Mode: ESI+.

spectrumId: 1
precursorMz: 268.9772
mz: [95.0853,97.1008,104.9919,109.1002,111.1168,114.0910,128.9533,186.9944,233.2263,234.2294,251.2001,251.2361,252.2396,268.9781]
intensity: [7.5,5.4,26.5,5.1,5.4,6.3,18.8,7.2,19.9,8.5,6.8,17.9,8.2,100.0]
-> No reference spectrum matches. No confident formula. Retention time: 34.8 min.

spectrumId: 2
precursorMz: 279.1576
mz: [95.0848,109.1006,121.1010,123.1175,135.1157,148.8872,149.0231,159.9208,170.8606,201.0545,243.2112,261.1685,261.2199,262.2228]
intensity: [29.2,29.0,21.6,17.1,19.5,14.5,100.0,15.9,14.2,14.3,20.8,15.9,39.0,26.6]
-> C16H23O4+; most likely C16H22O4 as [M+H]+. No structure assigned. Likely class: Benzene and substituted derivatives. A better scan would help confirm this. Confidence 0.76. Retention time: 36.3 min.
Ranked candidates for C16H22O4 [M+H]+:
  Octyl hydrogen phthalate, CCCCCCCCOC(=O)c1ccccc1C(=O)O 0.17
  Diisobutyl phthalate, CC(C)COC(=O)c1ccccc1C(=O)OCC(C)C 0.05
  Dibutyl phthalate, CCCCOC(=O)c1ccccc1C(=O)OCCCC 0.05
  none of these 0.73
Annotated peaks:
  95.0848 C7H11+
  109.1006 C8H13+
  121.1010 C9H13+
  123.1175 C9H15+
  135.1157 C10H15+
  149.0231 C8H5O3+

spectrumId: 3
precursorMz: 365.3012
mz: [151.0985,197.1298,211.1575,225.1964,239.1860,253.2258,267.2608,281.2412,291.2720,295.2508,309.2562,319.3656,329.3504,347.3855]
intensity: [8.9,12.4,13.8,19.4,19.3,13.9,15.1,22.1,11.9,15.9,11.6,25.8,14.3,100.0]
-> Tentative composition C21H42NaO3+. This ion alone may not settle the call. Some main peaks are unassigned, so the spectrum may be mixed. Retention time: 36.1 min.

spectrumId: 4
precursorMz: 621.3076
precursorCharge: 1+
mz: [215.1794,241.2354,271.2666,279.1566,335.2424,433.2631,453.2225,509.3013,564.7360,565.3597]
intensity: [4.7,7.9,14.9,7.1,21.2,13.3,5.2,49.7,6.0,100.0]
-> Ion formula C33H51O7P2+; adduct and structure open. A better scan would help confirm this. Some main peaks are unassigned, so the spectrum may be mixed. Retention time: 36.8 min.

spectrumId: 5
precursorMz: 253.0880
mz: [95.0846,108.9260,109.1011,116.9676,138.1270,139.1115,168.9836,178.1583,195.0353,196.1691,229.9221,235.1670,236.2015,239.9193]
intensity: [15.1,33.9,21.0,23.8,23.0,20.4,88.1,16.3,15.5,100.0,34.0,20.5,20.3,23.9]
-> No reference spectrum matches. No confident formula. Fragments with one fitting formula: 139.1115 C9H15O+, 109.1011 C8H13+. Retention time: 35.7 min.

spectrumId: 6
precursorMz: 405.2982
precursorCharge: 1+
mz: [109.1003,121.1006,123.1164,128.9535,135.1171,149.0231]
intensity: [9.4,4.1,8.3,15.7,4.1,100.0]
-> C25H41O4+; most likely C25H40O4 as [M+H]+. No structure assigned. Likely class: Benzene and substituted derivatives. Confidence 0.71. Retention time: 34.4 min.
Annotated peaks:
  109.1003 C8H13+
  121.1006 C9H13+
  123.1164 C9H15+
  135.1171 C10H15+
  149.0231 C8H5O3+

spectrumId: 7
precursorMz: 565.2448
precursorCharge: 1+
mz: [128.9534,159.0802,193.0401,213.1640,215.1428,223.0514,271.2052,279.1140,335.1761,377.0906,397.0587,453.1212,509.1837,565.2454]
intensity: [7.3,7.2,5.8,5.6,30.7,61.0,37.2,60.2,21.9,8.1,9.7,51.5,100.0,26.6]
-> Tentative composition C29H43O7P2+. Confidence 0.58. Retention time: 38.3 min.
Annotated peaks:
  159.0802 C11H11O+
  213.1640 C16H21+
  215.1428 C15H19O+
  223.0514 C11H12O3P+
  271.2052 C19H27O+
  279.1140 C15H20O3P+
  335.1761 C19H28O3P+
  377.0906 C15H23O7P2+
  397.0587 C17H19O7P2+
  453.1212 C21H27O7P2+
  509.1837 C25H35O7P2+
  565.2454 C29H43O7P2+ (precursor)

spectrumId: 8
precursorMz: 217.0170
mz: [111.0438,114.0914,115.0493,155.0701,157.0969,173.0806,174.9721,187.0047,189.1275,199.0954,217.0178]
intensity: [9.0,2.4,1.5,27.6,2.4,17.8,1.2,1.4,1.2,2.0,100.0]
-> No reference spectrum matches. No confident formula. Fragments with one fitting formula: 111.0438 C6H7O2+. Retention time: 38.7 min.

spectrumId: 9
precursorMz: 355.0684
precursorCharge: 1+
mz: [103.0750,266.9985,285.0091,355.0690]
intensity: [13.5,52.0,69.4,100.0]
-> Reads as siloxane background ion. Confidence 0.95. Retention time: 35.8 min.

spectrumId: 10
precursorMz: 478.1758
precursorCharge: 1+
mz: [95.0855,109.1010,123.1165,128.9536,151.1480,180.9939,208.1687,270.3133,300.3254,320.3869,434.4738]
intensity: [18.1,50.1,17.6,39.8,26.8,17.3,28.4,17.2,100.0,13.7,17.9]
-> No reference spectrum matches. No confident formula. Fragments with one fitting formula: 151.1480 C11H19+, 123.1165 C9H15+, 109.1010 C8H13+, 95.0855 C7H11+. Retention time: 35.1 min.

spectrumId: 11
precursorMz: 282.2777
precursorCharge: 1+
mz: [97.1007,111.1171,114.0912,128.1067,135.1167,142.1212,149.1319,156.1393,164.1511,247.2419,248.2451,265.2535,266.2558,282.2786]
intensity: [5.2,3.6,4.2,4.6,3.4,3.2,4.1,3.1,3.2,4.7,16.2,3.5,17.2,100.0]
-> Ion formula C18H36NO+; adduct and structure open. Retention time: 38.4 min.

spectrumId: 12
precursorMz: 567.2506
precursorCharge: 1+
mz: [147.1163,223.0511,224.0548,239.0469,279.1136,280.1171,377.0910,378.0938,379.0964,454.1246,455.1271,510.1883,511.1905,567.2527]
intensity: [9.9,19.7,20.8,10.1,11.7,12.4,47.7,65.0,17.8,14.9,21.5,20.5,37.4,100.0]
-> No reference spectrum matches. No confident formula. Losses from the precursor: C4H8 to 511.1905. Fragments with one fitting formula: 147.1163 C11H15+. Retention time: 37.1 min.

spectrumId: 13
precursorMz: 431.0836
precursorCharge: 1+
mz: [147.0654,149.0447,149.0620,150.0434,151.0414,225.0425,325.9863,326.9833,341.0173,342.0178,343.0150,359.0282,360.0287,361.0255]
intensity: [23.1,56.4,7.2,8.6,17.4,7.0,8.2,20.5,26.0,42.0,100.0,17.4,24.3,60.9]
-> Reads as metal adduct ion. Confidence 0.54. Retention time: 37.9 min.

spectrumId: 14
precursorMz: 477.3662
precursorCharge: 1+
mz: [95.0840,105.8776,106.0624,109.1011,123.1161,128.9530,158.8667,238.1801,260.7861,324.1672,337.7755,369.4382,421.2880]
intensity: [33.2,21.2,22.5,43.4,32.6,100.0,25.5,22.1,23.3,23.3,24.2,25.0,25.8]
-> Tentative composition C28H49N2O4+. A better scan would help confirm this. Retention time: 38.2 min.

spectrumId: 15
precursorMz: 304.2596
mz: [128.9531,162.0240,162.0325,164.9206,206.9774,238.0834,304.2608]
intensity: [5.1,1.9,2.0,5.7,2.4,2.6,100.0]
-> Tentative composition C18H35NNaO+. This ion alone may not settle the call. Retention time: 35.7 min.

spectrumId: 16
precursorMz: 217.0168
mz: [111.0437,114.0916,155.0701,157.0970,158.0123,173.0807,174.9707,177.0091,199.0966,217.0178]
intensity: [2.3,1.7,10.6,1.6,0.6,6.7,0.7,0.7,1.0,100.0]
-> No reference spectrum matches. No confident formula. Fragments with one fitting formula: 111.0437 C6H7O2+. Retention time: 35.4 min.

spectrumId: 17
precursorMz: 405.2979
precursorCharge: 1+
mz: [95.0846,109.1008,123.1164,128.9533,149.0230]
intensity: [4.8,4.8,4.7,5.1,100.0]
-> Tentative composition C25H41O4+. A better scan would help confirm this. Confidence 0.75. Retention time: 35.4 min.
Annotated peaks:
  95.0846 C7H11+
  109.1008 C8H13+
  123.1164 C9H15+
  149.0230 C8H5O3+

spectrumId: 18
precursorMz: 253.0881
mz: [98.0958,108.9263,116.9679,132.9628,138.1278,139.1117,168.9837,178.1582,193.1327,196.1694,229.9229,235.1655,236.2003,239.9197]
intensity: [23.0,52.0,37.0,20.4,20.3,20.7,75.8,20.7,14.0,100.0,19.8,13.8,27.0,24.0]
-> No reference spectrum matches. No confident formula. Fragments with one fitting formula: 139.1117 C9H15O+. Retention time: 36.7 min.

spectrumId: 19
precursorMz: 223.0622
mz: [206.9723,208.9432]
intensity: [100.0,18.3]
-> Reads as siloxane background ion. A better scan would help confirm this. Confidence 0.93. Retention time: 38.1 min.

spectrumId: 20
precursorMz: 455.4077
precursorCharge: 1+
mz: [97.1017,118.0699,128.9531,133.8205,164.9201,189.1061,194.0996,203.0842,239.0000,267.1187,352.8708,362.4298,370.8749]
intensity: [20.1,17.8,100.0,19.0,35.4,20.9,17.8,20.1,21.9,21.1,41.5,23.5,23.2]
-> Tentative composition C28H55O4+. A better scan would help confirm this. Retention time: 36.4 min.

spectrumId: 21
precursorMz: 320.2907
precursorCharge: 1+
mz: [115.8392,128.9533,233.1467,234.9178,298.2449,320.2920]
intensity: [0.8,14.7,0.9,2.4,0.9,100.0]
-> Tentative composition C19H39NNaO+. This ion alone may not settle the call. Retention time: 34.8 min.

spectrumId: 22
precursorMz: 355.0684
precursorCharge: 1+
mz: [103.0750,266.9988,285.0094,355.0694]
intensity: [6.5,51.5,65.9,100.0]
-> Reads as siloxane background ion. Confidence 0.95. Retention time: 38.7 min.

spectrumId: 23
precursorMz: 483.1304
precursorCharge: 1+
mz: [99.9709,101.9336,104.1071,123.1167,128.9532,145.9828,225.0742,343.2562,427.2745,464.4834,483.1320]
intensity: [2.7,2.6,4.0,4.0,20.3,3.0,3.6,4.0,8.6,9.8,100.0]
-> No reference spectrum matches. No confident formula. Fragments with one fitting formula: 123.1167 C9H15+, 104.1071 C5H14NO+. Retention time: 35.6 min.

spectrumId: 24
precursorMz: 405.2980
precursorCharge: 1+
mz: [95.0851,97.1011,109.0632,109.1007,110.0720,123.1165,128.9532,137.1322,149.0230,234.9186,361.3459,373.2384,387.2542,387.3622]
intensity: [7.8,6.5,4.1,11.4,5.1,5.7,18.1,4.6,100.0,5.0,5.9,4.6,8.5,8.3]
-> Tentative composition C25H41O4+. Likely class: Benzene and substituted derivatives. A better scan would help confirm this. Confidence 0.73. Retention time: 36.6 min.
Annotated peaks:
  95.0851 C7H11+
  97.1011 C7H13+
  109.1007 C8H13+
  123.1165 C9H15+
  137.1322 C10H17+
  149.0230 C8H5O3+

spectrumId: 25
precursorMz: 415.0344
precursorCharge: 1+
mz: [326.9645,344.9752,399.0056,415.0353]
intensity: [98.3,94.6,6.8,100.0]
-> Reads as inorganic or metal-containing ion. Confidence 0.80. Retention time: 38.0 min.

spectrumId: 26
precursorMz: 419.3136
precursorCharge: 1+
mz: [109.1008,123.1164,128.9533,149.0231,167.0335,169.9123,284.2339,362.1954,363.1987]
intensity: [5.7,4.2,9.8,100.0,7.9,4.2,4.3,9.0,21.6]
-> C26H43O4+; most likely C26H42O4 as [M+H]+. No structure assigned. Likely class: Benzene and substituted derivatives. Confidence 0.80. Retention time: 36.8 min.
Ranked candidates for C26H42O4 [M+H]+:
  Diisononyl phthalate, CC(C)CCCCCCOC(=O)c1ccccc1C(=O)OCCCCCCC(C)C 0.13
  Octyl decyl phthalate, CCCCCCCCCCOC(=O)c1ccccc1C(=O)OCCCCCCCC 0.07
  Dinonyl phthalate, CCCCCCCCCOC(=O)c1ccccc1C(=O)OCCCCCCCCC 0.07
  1-O-heptyl 2-O-(9-methyldecyl) benzene-1,2-dicarboxylate, CCCCCCCOC(=O)c1ccccc1C(=O)OCCCCCCCCC(C)C 0.05
  bis(2-ethylheptyl) benzene-1,2-dicarboxylate, CCCCCC(CC)COC(=O)c1ccccc1C(=O)OCC(CC)CCCCC 0.03
  none of these 0.65
Annotated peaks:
  109.1008 C8H13+
  123.1164 C9H15+
  149.0231 C8H5O3+
  167.0335 C8H7O4+

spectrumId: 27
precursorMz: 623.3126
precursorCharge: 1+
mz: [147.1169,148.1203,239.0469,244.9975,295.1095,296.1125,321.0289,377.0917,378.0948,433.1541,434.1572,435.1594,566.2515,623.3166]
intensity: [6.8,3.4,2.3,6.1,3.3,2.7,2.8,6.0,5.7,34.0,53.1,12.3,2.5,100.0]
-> Tentative composition C33H51O7P2+. The selected precursor is its M+2 isotope peak. Retention time: 37.0 min.

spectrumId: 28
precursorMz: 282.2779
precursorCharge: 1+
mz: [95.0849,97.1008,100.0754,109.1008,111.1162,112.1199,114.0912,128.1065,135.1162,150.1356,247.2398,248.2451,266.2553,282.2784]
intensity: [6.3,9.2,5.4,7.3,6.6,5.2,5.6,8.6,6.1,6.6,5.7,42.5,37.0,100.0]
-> Ion formula C18H36NO+; adduct and structure open. Retention time: 35.8 min.

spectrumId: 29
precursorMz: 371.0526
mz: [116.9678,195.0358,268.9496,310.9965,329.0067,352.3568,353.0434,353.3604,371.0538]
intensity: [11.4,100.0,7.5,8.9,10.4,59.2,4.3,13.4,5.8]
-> Reads as metal adduct ion. A better scan would help confirm this. Confidence 0.76. Retention time: 35.9 min.

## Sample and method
Source: Homo sapiens
Instrument: LTQ Orbitrap Velos
Run details: material: Calu-3 2B4 cells; treatment: mock infection; method: lipidomics, positive mode; time: 24 hours
Study: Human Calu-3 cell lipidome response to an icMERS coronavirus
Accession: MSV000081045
